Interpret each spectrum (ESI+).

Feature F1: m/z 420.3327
136.0616	999 [C5H6N5+]
137.0638	74
153.0405	111 [C5H5N4O2+]
418.3173	146
420.3323	324 [precursor]
What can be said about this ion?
Ion formula probably C23H42N5O2+. Another ion of the same compound would help confirm this. (p = 0.90). It comes off at 14.8 min.

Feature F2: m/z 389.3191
74.0592	84
95.0851	45 [C7H11+]
105.0692	999 [C8H9+]
157.1004	185 [C12H13+]
195.1158	83 [C15H15+]
209.1317	77 [C16H17+]
223.1475	60 [C17H19+]
What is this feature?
Ion formula probably C29H41+. Another ion of the same compound would help confirm this. (p = 0.51). It comes off at 17.5 min.

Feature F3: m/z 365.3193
81.0686	77
95.0851	238 [C7H11+]
109.1006	74 [C8H13+]
124.0754	50
157.1005	763 [C12H13+]
159.1160	264 [C12H15+]
171.1168	47 [C13H15+]
197.1327	48 [C15H17+]
365.3187	999 [precursor]
Best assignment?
Ion formula probably C27H41+. (p = 0.78). It comes off at 17.7 min.

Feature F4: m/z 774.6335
184.0730	999 [C5H15NO4P+]
344.3522	105 [C21H46NO2+]
774.6340	134 [precursor]
Identity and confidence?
Ion C44H89NO7P+, likely [M+H]+ of C44H88NO7P; structure open. (p = 0.90). It comes off at 17.8 min.

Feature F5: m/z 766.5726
86.0964	41 [C5H12N+]
184.0734	999 [C5H15NO4P+]
766.5720	122 [precursor]
Annotation?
Ion formula probably C44H81NO7P+. This scan alone may not settle the call. (p = 0.78). It comes off at 22.1 min.

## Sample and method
Sample origin: Orbicella faveolata
Acquired on: impact II
Preparation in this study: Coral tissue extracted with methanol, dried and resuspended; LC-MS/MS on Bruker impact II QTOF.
Treatment: amoxicillin and epoxy
Material: coral tissue extract
Setting: ECA
Health: healthy (SCTLD absent)
Time: Fall
Study: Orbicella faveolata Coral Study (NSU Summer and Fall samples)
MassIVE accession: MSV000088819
